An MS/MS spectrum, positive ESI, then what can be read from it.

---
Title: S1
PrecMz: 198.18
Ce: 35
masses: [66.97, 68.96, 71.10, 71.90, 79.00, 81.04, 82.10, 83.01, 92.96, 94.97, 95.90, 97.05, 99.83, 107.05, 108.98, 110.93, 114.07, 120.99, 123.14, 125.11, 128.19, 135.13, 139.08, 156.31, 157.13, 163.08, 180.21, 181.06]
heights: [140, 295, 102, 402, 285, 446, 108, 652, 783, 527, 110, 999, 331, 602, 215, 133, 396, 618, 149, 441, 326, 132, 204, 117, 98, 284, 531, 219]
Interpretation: Ion formula probably C12H24NO+. The call may need more than this one scan. Observed at 4072 s.

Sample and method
Instrument: LTQ-FT (Thermo Fisher Scientific)
This injection: blank injection
Data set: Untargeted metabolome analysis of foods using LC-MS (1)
